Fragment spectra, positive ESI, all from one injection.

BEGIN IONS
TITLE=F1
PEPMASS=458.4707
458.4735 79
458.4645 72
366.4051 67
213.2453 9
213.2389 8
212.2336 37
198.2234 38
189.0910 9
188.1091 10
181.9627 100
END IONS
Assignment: Ion C32H60N+, likely [M]+ of C32H60N; structure open. Elutes at 15.5 min. CE 15.

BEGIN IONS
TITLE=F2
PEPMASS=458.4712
458.4712 100 C32H60N+ (precursor)
416.4818 8
373.1992 7
366.4093 64 C25H52N+ (loss of C7H8)
263.1034 9
213.2404 10
212.2379 30 C14H30N+
199.2213 12
186.1048 6
157.1111 9
END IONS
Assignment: Tentatively benzyl-didodecyl-methylazanium, CCCCCCCCCCCC[N+](C)(CCCCCCCCCCCC)Cc1ccccc1 or a related isomer (C32H60N, [M]+). Elutes at 15.8 min. CE 15.
Structure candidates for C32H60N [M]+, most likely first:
benzyl-didodecyl-methylazanium, CCCCCCCCCCCC[N+](C)(CCCCCCCCCCCC)Cc1ccccc1: 0.51
benzyl-propyl-di(undecyl)azanium, CCCCCCCCCCC[N+](CCC)(CCCCCCCCCCC)Cc1ccccc1: 0.04
something else: 0.45

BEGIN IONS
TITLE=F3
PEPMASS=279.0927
279.0929 30 C18H16OP+ (precursor)
263.2105 9
221.0733 6
201.0475 100 C12H10OP+ (loss of C6H6)
173.0511 9
171.0347 7
148.0906 5
147.0339 9
141.0718 13
135.1187 9
END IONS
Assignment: [M+H]+ of C18H15OP; best candidate, uncertain: Triphenylphosphine oxide, O=P(c1ccccc1)(c1ccccc1)c1ccccc1. Elutes at 15.9 min. CE 15.
Structure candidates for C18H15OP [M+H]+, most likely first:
Triphenylphosphine oxide, O=P(c1ccccc1)(c1ccccc1)c1ccccc1: 0.62
something else: 0.38

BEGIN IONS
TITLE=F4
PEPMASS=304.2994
304.2996 100 C21H38N+ (precursor)
293.7562 5
250.9679 6
213.2420 6
213.2359 6
212.2405 19
212.2355 43 C14H30N+ (loss of C7H8)
117.9199 7
91.0544 29 C7H7+
65.0378 5 C5H5+
END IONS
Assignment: Tentatively Benzododecinium, CCCCCCCCCCCC[N+](C)(C)Cc1ccccc1 or a related isomer (C21H38N, [M]+). Likely class: Benzene and substituted derivatives. Elutes at 16.1 min. CE 15.
Structure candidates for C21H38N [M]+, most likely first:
Benzododecinium, CCCCCCCCCCCC[N+](C)(C)Cc1ccccc1: 0.56
something else: 0.44

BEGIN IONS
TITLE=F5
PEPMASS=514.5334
514.5328 100 C36H68N+ (precursor)
423.4696 5
422.4700 37 C29H60N+ (loss of C7H8)
351.3821 5
347.1523 4
240.2680 25 C16H34N+
240.0918 4
226.2515 4 C15H32N+
173.2010 3
105.1059 3
END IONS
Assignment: Tentatively benzyl-methyl-di(tetradecyl)azanium, CCCCCCCCCCCCCC[N+](C)(CCCCCCCCCCCCCC)Cc1ccccc1 or a related isomer (C36H68N, [M]+). Likely class: Benzene and substituted derivatives. This scan alone may not settle the call. Elutes at 16.1 min. CE 15.
Structure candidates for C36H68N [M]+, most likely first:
benzyl-methyl-di(tetradecyl)azanium, CCCCCCCCCCCCCC[N+](C)(CCCCCCCCCCCCCC)Cc1ccccc1: 0.33
CCCCCCCCCCCCCCC[N+](C)(CCCCCCCCCCCCC)Cc1ccccc1 (in silico): 0.05
something else: 0.62

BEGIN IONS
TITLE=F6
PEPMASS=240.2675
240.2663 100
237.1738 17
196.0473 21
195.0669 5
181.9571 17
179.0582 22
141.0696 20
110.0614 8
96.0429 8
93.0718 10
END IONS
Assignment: The ion is C16H34N+. Possibly formed in the source. Elutes at 16.3 min. CE 15.

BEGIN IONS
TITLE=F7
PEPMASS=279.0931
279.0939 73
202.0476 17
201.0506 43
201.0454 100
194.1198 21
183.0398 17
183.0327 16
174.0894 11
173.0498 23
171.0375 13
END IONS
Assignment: [M+H]+ of C18H15OP; best candidate, uncertain: Triphenylphosphine oxide, O=P(c1ccccc1)(c1ccccc1)c1ccccc1. Elutes at 16.5 min. CE 15.

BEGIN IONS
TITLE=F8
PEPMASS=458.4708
458.4685 100 C32H60N+ (precursor)
400.9774 3
369.4033 3
367.4171 8
367.4103 18
366.4077 50 C25H52N+ (loss of C7H8)
280.7129 3
229.1714 3
212.2337 19
91.0531 7 C7H7+
END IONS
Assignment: Ion C32H60N+, likely [M]+ of C32H60N; structure open. Elutes at 16.6 min. CE 15.
Structure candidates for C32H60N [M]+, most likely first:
benzyl-didodecyl-methylazanium, CCCCCCCCCCCC[N+](C)(CCCCCCCCCCCC)Cc1ccccc1: 0.38
benzyl-dimethyl-tricosylazanium, CCCCCCCCCCCCCCCCCCCCCCC[N+](C)(C)Cc1ccccc1: 0.21
something else: 0.41

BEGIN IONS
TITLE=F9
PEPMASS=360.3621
360.3624 100 C25H46N+ (precursor)
270.3084 1
269.3032 10
268.2998 45 C18H38N+ (loss of C7H8)
163.0749 1
92.0566 1
91.0541 19 C7H7+
END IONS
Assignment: Tentatively Cetalkonium, CCCCCCCCCCCCCCCC[N+](C)(C)Cc1ccccc1 or a related isomer (C25H46N, [M]+). This spectrum alone may not be enough to confirm it. Elutes at 16.7 min. CE 15.
Structure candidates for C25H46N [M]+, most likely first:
Cetalkonium, CCCCCCCCCCCCCCCC[N+](C)(C)Cc1ccccc1: 0.65
something else: 0.35

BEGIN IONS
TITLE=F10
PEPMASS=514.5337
514.5314 100 C36H68N+ (precursor)
426.1494 3
424.4786 4
423.4709 19
422.4736 40 C29H60N+ (loss of C7H8)
422.4645 16
399.7072 4
280.1840 3
240.2677 29 C16H34N+
58.0646 4 C3H8N+
END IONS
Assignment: Tentatively benzyl-methyl-di(tetradecyl)azanium, CCCCCCCCCCCCCC[N+](C)(CCCCCCCCCCCCCC)Cc1ccccc1 or a related isomer (C36H68N, [M]+). This scan alone may not settle the call. Elutes at 16.8 min. CE 15.
Structure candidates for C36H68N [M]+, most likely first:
benzyl-methyl-di(tetradecyl)azanium, CCCCCCCCCCCCCC[N+](C)(CCCCCCCCCCCCCC)Cc1ccccc1: 0.33
CCCCCCCCCCCCCCC[N+](C)(CCCCCCCCCCCCC)Cc1ccccc1 (in silico): 0.05
something else: 0.62

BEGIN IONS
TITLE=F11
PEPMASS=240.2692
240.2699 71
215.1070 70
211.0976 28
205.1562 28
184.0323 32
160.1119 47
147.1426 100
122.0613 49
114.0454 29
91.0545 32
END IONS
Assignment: Tentative composition C16H34N+. Possibly formed in the source. Much of the strong signal is not assigned to this ion. Elutes at 17.2 min. CE 15.

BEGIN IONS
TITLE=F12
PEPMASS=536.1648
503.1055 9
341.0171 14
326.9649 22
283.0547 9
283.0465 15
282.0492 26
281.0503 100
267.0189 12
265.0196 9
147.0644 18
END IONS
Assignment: Likely siloxane background ion. This scan alone may not settle the call. Elutes at 17.3 min. CE 15.

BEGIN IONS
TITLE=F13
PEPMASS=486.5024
486.5017 100 C34H64N+ (precursor)
425.1675 4
400.1083 4
396.4362 4
395.4397 15
394.4394 48 C27H56N+ (loss of C7H8)
347.7656 4
240.2692 10 C16H34N+
240.2614 5
212.2379 16 C14H30N+
END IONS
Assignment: Tentative composition C34H64N+. Elutes at 17.4 min. CE 15.

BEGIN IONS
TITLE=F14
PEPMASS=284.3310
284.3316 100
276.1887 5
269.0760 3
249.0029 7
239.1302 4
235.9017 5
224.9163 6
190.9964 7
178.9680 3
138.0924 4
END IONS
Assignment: Not annotated. Elutes at 17.5 min. CE 15.

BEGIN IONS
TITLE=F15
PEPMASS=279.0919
279.0921 64 C18H16OP+ (precursor)
269.9246 10
236.2211 9
202.0502 23
201.0458 100 C12H10OP+ (loss of C6H6)
188.1078 9
173.0484 9
171.0350 31
153.0777 12
147.0857 10
END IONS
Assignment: [M+H]+ of C18H15OP; best candidate, uncertain: Triphenylphosphine oxide, O=P(c1ccccc1)(c1ccccc1)c1ccccc1. Elutes at 17.6 min. CE 15.
Structure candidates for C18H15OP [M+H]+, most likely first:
Triphenylphosphine oxide, O=P(c1ccccc1)(c1ccccc1)c1ccccc1: 0.62
something else: 0.38

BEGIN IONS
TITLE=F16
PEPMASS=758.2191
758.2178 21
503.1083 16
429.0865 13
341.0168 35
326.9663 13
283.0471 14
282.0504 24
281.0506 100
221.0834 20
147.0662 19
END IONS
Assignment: Likely siloxane background ion. Elutes at 17.6 min. CE 15.

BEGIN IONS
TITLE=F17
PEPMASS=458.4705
458.4704 100 C32H60N+ (precursor)
367.4205 9
367.4086 8
366.4087 47 C25H52N+ (loss of C7H8)
341.0126 4
262.9875 4
213.2414 5
212.2368 21 C14H30N+
199.2283 4
91.0551 5 C7H7+
END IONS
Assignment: Ion C32H60N+, likely [M]+ of C32H60N; structure open. Elutes at 17.6 min. CE 15.
Structure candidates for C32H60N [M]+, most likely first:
benzyl-didodecyl-methylazanium, CCCCCCCCCCCC[N+](C)(CCCCCCCCCCCC)Cc1ccccc1: 0.38
benzyl-dimethyl-tricosylazanium, CCCCCCCCCCCCCCCCCCCCCCC[N+](C)(C)Cc1ccccc1: 0.17
something else: 0.45

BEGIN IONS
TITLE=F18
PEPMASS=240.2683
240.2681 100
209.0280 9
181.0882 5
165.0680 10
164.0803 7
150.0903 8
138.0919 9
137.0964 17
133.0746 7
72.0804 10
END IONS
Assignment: Tentative composition C16H34N+. Possibly formed in the source. Elutes at 17.7 min. CE 15.

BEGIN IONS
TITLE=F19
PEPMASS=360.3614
360.3613 100 C25H46N+ (precursor)
282.1667 1
269.3023 9
268.7944 1
268.2987 37 C18H38N+ (loss of C7H8)
222.0461 1
92.0570 1
91.0542 11 C7H7+
65.0374 1
END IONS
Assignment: [M]+ of C25H46N; probably Cetalkonium, CCCCCCCCCCCCCCCC[N+](C)(C)Cc1ccccc1 or a near isomer. Elutes at 18.0 min. CE 15.
Structure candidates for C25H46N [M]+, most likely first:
Cetalkonium, CCCCCCCCCCCCCCCC[N+](C)(C)Cc1ccccc1: 0.79
something else: 0.21

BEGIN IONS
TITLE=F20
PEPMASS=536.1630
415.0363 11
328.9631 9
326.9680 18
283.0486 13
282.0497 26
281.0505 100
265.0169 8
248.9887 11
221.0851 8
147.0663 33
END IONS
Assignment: Likely siloxane background ion. Elutes at 18.0 min. CE 15.

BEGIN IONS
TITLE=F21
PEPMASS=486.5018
486.5022 100 C34H64N+ (precursor)
471.1949 5
395.4420 21
394.4397 63 C27H56N+ (loss of C7H8)
340.1185 3
312.3300 4
240.2690 25 C16H34N+
228.1003 4
212.2326 15
91.0566 4
END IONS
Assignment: Tentative composition C34H64N+. This scan alone may not settle the call. Elutes at 18.1 min. CE 15.
Structure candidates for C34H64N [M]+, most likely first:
benzyl-dimethyl-pentacosylazanium, CCCCCCCCCCCCCCCCCCCCCCCCC[N+](C)(C)Cc1ccccc1: 0.11
benzyl-tri(nonyl)azanium, CCCCCCCCC[N+](CCCCCCCCC)(CCCCCCCCC)Cc1ccccc1: 0.04
something else: 0.85

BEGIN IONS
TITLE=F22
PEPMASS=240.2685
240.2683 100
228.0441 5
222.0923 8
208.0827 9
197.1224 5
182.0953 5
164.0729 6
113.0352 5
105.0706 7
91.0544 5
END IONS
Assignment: Tentative composition C16H34N+. Possibly formed in the source. Elutes at 18.1 min. CE 15.

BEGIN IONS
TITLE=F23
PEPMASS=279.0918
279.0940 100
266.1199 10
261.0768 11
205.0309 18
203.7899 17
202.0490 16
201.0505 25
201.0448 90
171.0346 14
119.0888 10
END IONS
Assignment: [M+H]+ of C18H15OP; best candidate, uncertain: Triphenylphosphine oxide, O=P(c1ccccc1)(c1ccccc1)c1ccccc1. Elutes at 18.3 min. CE 15.

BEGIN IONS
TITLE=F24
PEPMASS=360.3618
360.3618 100 C25H46N+ (precursor)
269.3054 5
269.2987 5
268.2993 51 C18H38N+ (loss of C7H8)
92.0577 1
91.0545 17 C7H7+
END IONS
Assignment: [M]+ of C25H46N; probably Cetalkonium, CCCCCCCCCCCCCCCC[N+](C)(C)Cc1ccccc1 or a near isomer. Likely class: Benzene and substituted derivatives. Elutes at 18.3 min. CE 15.
Structure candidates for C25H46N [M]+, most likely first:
Cetalkonium, CCCCCCCCCCCCCCCC[N+](C)(C)Cc1ccccc1: 0.79
something else: 0.21

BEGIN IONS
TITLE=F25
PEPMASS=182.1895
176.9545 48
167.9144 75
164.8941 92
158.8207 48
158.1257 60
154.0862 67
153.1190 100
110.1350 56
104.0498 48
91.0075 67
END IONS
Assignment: Tentative composition C12H24N+. Much of the strong signal is not assigned to this ion. Elutes at 18.4 min. CE 15.

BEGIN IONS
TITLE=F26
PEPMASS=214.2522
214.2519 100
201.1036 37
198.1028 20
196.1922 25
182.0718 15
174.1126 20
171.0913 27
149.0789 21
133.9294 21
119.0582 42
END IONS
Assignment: Tentative composition C14H32N+. Much of the strong signal is not assigned to this ion. Elutes at 18.4 min. CE 15.

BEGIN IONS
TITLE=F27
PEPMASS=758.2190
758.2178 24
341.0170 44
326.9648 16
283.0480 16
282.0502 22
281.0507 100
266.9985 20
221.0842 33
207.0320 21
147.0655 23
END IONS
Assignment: Likely siloxane background ion. Elutes at 18.7 min. CE 15.

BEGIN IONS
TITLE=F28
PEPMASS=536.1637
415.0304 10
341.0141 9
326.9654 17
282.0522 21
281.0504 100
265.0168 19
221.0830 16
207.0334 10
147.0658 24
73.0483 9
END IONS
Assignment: Likely siloxane background ion. Elutes at 18.8 min. CE 15.

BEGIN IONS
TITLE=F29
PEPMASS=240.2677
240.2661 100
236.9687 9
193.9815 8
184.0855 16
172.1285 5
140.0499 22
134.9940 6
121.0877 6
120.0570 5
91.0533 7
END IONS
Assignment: Tentative composition C16H34N+. Possibly formed in the source. Elutes at 18.8 min. CE 15.

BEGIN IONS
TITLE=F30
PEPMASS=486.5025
486.5032 100 C34H64N+ (precursor)
400.9823 2
395.4410 15
394.6633 2
394.4402 42 C27H56N+ (loss of C7H8)
348.2276 4
246.1097 3
240.2692 13 C16H34N+
197.7979 2
91.0546 3 C7H7+
END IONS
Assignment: Ion C34H64N+, likely [M]+ of C34H64N; structure open. Elutes at 18.8 min. CE 15.
Structure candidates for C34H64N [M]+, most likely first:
benzyl-dimethyl-pentacosylazanium, CCCCCCCCCCCCCCCCCCCCCCCCC[N+](C)(C)Cc1ccccc1: 0.18
benzyl-methyl-di(tridecyl)azanium, CCCCCCCCCCCCC[N+](C)(CCCCCCCCCCCCC)Cc1ccccc1: 0.12
benzyl-tri(nonyl)azanium, CCCCCCCCC[N+](CCCCCCCCC)(CCCCCCCCC)Cc1ccccc1: 0.08
benzyl-diethyl-tricosylazanium, CCCCCCCCCCCCCCCCCCCCCCC[N+](CC)(CC)Cc1ccccc1: 0.03
something else: 0.59

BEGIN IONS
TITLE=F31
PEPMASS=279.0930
279.0938 59 C18H16OP+ (precursor)
273.3194 10
260.7218 8
259.1411 9
236.2174 8
229.7375 8
201.0457 100 C12H10OP+ (loss of C6H6)
173.0506 24
123.0049 7
69.0693 7
END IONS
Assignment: [M+H]+ of C18H15OP; best candidate, uncertain: Triphenylphosphine oxide, O=P(c1ccccc1)(c1ccccc1)c1ccccc1. Likely class: Benzene and substituted derivatives. Elutes at 18.9 min. CE 15.
Structure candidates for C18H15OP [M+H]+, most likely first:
Triphenylphosphine oxide, O=P(c1ccccc1)(c1ccccc1)c1ccccc1: 0.62
something else: 0.38

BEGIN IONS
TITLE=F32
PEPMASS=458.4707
458.4713 100 C32H60N+ (precursor)
367.4141 7
367.4084 3
366.4093 46 C25H52N+ (loss of C7H8)
365.1958 3
359.0662 2
213.2411 7
212.2416 8
212.2350 16 C14H30N+
198.2197 4 C13H28N+
END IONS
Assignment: [M]+ of C32H60N; probably benzyl-didodecyl-methylazanium, CCCCCCCCCCCC[N+](C)(CCCCCCCCCCCC)Cc1ccccc1 or a near isomer. Elutes at 19.1 min. CE 15.
Structure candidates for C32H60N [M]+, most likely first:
benzyl-didodecyl-methylazanium, CCCCCCCCCCCC[N+](C)(CCCCCCCCCCCC)Cc1ccccc1: 0.72
something else: 0.28

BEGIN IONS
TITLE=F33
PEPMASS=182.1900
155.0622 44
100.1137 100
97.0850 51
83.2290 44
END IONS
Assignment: Tentative composition C12H24N+. Much of the strong signal is not assigned to this ion. Elutes at 19.2 min. CE 15.

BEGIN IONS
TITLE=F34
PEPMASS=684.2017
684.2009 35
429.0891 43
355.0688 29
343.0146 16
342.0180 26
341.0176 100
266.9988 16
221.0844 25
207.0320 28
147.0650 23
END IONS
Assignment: Likely siloxane background ion. This scan alone may not settle the call. Elutes at 19.3 min. CE 15.

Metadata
MS platform: Waters SYNAPT G2-S
